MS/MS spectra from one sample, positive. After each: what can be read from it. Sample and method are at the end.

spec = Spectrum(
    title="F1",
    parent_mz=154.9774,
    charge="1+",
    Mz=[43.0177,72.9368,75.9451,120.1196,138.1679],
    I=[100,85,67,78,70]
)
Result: Reads as inorganic or metal-containing ion. A better scan would help confirm this. Estimated probability 0.78. Observed at 9.8 min. CE 35.

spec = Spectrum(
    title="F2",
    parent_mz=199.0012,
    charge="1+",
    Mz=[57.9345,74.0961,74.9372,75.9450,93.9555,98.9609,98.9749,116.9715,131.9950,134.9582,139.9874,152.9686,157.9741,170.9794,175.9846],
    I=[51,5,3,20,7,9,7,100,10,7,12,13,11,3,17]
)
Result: Reads as inorganic or metal-containing ion. Estimated probability 0.80. Observed at 9.8 min. CE 35.

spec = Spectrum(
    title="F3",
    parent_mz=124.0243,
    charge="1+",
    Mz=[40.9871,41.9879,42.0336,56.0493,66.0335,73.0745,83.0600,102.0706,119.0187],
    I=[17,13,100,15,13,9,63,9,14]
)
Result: No formula scored well. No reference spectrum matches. Observed at 9.8 min. CE 35.

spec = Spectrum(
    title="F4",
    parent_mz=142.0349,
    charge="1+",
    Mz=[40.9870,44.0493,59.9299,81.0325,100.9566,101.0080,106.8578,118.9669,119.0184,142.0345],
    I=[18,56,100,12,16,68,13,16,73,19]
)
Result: Probably not a sample metabolite as such: magnesium adduct ion, MgC4H8NO3+. Estimated probability 0.55. Observed at 9.8 min. CE 35.

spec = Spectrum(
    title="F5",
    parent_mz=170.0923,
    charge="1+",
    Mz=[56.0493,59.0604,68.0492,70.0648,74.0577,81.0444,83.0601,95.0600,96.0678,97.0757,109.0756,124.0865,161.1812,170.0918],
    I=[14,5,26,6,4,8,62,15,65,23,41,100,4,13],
    ion=["C3H6N+","C2H7N2+","C4H6N+","C4H8N+","","C4H5N2+","C4H7N2+","C5H7N2+","","C5H9N2+","C6H9N2+","C6H10N3+","","precursor"]
)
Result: Likely 1-Methyl-L-histidine, Cn1cnc(CC(N)C(=O)O)c1 (C7H11N3O2, [M+H]+). Class: Carboxylic acids and derivatives. Estimated probability 0.88. Observed at 9.8 min. CE 35.
Possible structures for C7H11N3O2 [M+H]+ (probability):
1-Methyl-L-histidine, Cn1cnc(CC(N)C(=O)O)c1 0.88
not listed 0.12

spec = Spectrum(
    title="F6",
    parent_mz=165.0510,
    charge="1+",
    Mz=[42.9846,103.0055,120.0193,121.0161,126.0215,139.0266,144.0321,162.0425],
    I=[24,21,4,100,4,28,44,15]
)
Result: Probably not a sample metabolite as such: magnesium adduct ion, MgC6H9N2O2+. A better scan would help confirm this. Estimated probability 0.74. Observed at 9.8 min. CE 35.

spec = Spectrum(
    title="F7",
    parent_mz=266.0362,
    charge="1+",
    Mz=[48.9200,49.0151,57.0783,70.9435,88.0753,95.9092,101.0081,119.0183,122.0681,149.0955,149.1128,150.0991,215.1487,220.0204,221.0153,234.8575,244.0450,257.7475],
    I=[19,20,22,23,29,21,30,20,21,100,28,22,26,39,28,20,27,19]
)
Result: No formula scored well. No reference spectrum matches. Observed at 9.8 min. CE 35.

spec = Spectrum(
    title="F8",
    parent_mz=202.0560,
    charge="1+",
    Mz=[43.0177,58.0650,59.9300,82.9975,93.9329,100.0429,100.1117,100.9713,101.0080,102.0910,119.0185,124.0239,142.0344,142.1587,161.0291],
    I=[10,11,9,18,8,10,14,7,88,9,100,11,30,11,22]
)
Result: Neutral losses: C2H4O2 to 142.0344. No formula scored well. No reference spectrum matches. Observed at 9.8 min. CE 35.

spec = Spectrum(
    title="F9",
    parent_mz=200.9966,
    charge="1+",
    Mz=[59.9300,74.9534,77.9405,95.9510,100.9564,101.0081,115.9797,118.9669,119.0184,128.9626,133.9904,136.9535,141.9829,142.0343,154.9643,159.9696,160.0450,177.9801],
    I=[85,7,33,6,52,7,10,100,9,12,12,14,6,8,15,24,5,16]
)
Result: Reads as inorganic or metal-containing ion. Estimated probability 0.80. Observed at 9.8 min. CE 35.

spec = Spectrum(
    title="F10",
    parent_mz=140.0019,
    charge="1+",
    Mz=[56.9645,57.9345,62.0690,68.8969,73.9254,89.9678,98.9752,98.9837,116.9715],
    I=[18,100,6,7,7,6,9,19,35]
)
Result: Reads as inorganic or metal-containing ion. Estimated probability 0.80. Observed at 9.8 min. CE 35.

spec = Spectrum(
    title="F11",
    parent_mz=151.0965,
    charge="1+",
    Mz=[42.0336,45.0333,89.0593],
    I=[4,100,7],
    ion=["","C2H5O+","C4H9O2+"]
)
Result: Likely Triethylene glycol, OCCOCCOCCO (C6H14O4, [M+H]+). Class: Organooxygen compounds. Estimated probability 0.77. Observed at 9.8 min. CE 35.
Possible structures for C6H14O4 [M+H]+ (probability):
Triethylene glycol, OCCOCCOCCO 0.77
not listed 0.23

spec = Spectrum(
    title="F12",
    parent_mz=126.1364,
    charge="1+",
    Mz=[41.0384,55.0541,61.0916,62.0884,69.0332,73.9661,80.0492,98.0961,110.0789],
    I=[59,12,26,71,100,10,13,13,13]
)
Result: No formula scored well. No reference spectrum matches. The spectrum may be mixed. Observed at 9.8 min. CE 35.

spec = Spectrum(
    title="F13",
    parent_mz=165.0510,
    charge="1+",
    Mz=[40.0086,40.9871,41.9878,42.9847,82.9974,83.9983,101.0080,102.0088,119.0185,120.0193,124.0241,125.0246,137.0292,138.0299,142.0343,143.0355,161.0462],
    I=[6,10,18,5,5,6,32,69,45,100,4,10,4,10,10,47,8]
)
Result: Probably not a sample metabolite as such: magnesium adduct ion, MgC6H9N2O2+. A better scan would help confirm this. Estimated probability 0.74. Observed at 9.8 min. CE 35.

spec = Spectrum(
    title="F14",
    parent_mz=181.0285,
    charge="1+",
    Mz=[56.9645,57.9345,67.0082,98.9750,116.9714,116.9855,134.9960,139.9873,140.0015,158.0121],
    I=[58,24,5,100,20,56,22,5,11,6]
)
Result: Reads as inorganic or metal-containing ion. Estimated probability 0.80. Observed at 9.8 min. CE 35.

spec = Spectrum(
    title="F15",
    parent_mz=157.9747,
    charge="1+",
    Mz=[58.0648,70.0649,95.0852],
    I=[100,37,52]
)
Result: Reads as inorganic or metal-containing ion. A better scan would help confirm this. Estimated probability 0.78. Observed at 9.8 min. CE 35.

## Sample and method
Organism: Homo sapiens
Mass spectrometer: Thermo Orbitrap Fusion Lumos Tribrid
Sample: method: HILIC positive; clinical group: leukemia, long-term responder to CD19 CAR T therapy; time: day 28 after CAR T infusion; treatment: CD19 CAR T cell therapy; material: bone marrow serum; sample source: Bone marrow serum
Study: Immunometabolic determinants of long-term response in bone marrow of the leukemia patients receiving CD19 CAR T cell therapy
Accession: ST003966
